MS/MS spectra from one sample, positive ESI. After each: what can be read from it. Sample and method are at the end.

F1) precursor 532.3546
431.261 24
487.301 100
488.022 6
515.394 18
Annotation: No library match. Ranked ion formulas (unconfirmed): C38H46NO+ 0.11. Eluted at 13.0 min.

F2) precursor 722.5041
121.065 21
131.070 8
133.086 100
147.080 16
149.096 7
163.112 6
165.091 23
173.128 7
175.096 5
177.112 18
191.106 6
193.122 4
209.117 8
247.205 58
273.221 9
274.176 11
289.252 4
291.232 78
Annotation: Tentatively CCCCCCCCCc1ccc(OCCOCCOCCOCCOCCOCCOCCOCCOCCOCCOCCO)cc1 or a related isomer (C37H68O12, [M+NH4]+). Class: Phenol ethers. Eluted at 13.5 min.
Peaks: 121.065 = C8H9O+ | 131.070 = C6H11O3+ | 133.086 = C6H13O3+ | 147.080 = C10H11O+ | 149.096 = C10H13O+ | 163.112 = C11H15O+ | 165.091 = C10H13O2+ | 175.096 = C8H15O4+ | 177.112 = C8H17O4+ | 191.106 = C12H15O2+ | 209.117 = C12H17O3+ | 247.205 = C17H27O+ | 273.221 = C19H29O+ | 291.232 = C19H31O2+
Structure candidates for C37H68O12 [M+NH4]+, most likely first: CCCCCCCCCc1ccc(OCCOCCOCCOCCOCCOCCOCCOCCOCCOCCOCCO)cc1 (0.22) | CCCCCCC(C)(C)c1ccc(OCCOCCOCCOCCOCCOCCOCCOCCOCCOCCOCCO)cc1 (0.05) | CCC(C)CCC(CC)c1ccc(OCCOCCOCCOCCOCCOCCOCCOCCOCCOCCOCCO)cc1 (0.05) | CCCCCC(C)(CC)c1ccc(OCCOCCOCCOCCOCCOCCOCCOCCOCCOCCOCCO)cc1 (0.04) | none of these (0.64)

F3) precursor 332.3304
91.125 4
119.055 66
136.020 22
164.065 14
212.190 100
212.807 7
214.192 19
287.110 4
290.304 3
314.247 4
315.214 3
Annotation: The ion is C23H42N+. A better scan would help confirm this. Much of the strong signal is not assigned to this ion. Eluted at 14.1 min.

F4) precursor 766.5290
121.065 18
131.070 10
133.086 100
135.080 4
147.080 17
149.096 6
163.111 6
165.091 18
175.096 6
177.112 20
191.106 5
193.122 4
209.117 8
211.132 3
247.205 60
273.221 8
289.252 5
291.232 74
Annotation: Tentatively CCCCCCCCCc1ccc(OCCOCCOCCOCCOCCOCCOCCOCCOCCOCCOCCOCCO)cc1 or a related isomer (C39H72O13, [M+NH4]+). Class: Phenol ethers. Eluted at 13.4 min.
Peaks: 121.065 = C8H9O+ | 131.070 = C6H11O3+ | 133.086 = C6H13O3+ | 147.080 = C10H11O+ | 149.096 = C10H13O+ | 163.111 = C11H15O+ | 165.091 = C10H13O2+ | 175.096 = C8H15O4+ | 177.112 = C8H17O4+ | 191.106 = C12H15O2+ | 209.117 = C12H17O3+ | 247.205 = C17H27O+ | 273.221 = C19H29O+ | 289.252 = C20H33O+ | 291.232 = C19H31O2+
Structure candidates for C39H72O13 [M+NH4]+, most likely first: CCCCCCCCCc1ccc(OCCOCCOCCOCCOCCOCCOCCOCCOCCOCCOCCOCCO)cc1 (0.23) | CCC(C)CCC(CC)c1ccc(OCCOCCOCCOCCOCCOCCOCCOCCOCCOCCOCCOCCO)cc1 (0.04) | CCCCCCC(C)(C)c1ccc(OCCOCCOCCOCCOCCOCCOCCOCCOCCOCCOCCOCCO)cc1 (0.03) | none of these (0.70)

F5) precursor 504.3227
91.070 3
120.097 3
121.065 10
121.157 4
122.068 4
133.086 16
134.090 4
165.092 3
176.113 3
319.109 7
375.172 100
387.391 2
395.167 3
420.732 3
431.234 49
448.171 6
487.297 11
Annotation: Best ion formula, uncertain: C29H47NO4P+. Eluted at 13.4 min.
Peaks: 121.065 = C8H9O+ | 319.109 = C17H20O4P+ | 375.172 = C21H28O4P+ | 431.234 = C25H36O4P+ (C4H11N lost) | 487.297 = C29H44O4P+ (NH3 lost)
Structure candidates for C29H43O4P [M+NH4]+, most likely first: CC(C)(C)c1cc2c(c(C(C)(C)C)c1)OP(=O)(O)Oc1c(cc(C(C)(C)C)cc1C(C)(C)C)C2 (0.45) | none of these (0.55)

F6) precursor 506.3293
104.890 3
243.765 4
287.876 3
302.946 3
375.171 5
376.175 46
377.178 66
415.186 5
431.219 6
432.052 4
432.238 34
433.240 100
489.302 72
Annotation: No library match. Formula: undetermined. Precursor loses NH3 to 489.302. Eluted at 13.8 min.

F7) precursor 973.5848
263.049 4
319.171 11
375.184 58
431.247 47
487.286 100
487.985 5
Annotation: Best ion formula, uncertain: C58H87O8P2+. Another ion of the same compound would help confirm this. Eluted at 13.9 min.
Peaks: 375.184 = C18H33O4P2+ | 431.247 = C22H41O4P2+ | 487.286 = C32H39O4+

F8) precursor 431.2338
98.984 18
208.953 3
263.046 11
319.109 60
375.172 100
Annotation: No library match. Ranked ion formulas (unconfirmed): C25H36O4P+ 0.25. Precursor loses C4H8 to 375.172. Eluted at 13.7 min.

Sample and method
Organism or sample type: Mus musculus
Instrument: LTQ Orbitrap Velos Pro
Preparation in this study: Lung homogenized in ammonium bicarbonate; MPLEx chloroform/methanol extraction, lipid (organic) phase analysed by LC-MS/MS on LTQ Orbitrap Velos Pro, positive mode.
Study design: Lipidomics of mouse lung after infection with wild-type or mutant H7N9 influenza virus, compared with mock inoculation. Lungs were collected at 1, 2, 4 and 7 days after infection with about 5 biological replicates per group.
Material: lung
Method: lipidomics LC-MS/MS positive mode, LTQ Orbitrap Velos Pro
Time: 1 days
Data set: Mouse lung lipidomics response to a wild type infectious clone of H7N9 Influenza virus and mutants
Tags: omics, lipidomics, H7N9
Accession: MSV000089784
